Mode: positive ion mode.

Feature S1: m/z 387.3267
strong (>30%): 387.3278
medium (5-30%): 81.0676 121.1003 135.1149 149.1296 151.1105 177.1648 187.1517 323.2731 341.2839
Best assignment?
Precursor loses C2H6O to 341.2839. Fragments with one fitting formula: 121.1003 C9H13+. RT 10.4 min.

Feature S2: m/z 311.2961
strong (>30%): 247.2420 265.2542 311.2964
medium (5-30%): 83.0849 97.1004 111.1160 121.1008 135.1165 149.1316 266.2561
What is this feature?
Precursor loses C2H6O to 265.2542. Fragments with one fitting formula: 111.1160 C8H15+, 97.1004 C7H13+, 83.0849 C6H11+. RT 10.4 min.

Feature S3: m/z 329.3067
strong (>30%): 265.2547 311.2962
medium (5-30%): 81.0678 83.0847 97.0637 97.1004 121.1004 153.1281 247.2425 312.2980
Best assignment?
The ion is C20H41O3+. This scan alone may not settle the call. RT 10.4 min.

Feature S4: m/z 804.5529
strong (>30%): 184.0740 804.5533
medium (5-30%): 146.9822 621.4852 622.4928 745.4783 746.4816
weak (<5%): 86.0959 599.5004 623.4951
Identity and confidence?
The ion is C44H80NNaO8P+. RT 10.4 min.
Annotated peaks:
  86.0959 = C5H12N+
  146.9822 = C2H5NaO4P+
  745.4783 = C41H71NaO8P+ loss of C3H9N
  804.5533 = C44H80NNaO8P+ precursor

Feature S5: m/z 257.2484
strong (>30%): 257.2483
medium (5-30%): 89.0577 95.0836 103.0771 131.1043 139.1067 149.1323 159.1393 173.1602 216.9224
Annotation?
The ion is C16H33O2+. This scan alone may not settle the call. RT 10.4 min.

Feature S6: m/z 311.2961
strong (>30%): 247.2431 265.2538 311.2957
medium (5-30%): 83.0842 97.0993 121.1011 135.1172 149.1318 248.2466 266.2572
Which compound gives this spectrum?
Precursor loses C2H6O to 265.2538. RT 10.4 min.

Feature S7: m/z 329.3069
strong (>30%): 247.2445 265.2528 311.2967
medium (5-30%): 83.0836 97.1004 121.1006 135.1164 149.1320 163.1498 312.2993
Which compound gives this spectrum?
The ion is C20H41O3+. This scan alone may not settle the call. RT 10.4 min.

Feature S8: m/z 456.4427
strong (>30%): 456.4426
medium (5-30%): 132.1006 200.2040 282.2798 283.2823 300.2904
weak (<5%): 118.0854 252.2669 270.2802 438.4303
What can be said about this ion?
Tentatively the lipid Cer 28:0;O2 (C28H57NO3, [M+H]+). RT 10.4 min.
Annotated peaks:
  118.0854 = C5H12NO2+
  132.1006 = C6H14NO2+
  252.2669 = C17H34N+
  282.2798 = C18H36NO+ loss of C10H22O2
  300.2904 = C18H38NO2+ loss of C10H20O
  438.4303 = C28H56NO2+ loss of H2O
  456.4426 = C28H58NO3+ precursor

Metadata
Species: Mus musculus
Instrument: maXis
Preparation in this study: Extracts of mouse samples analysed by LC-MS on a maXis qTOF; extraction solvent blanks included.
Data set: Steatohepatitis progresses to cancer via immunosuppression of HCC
Keywords: HCC, NAFLD, NASH
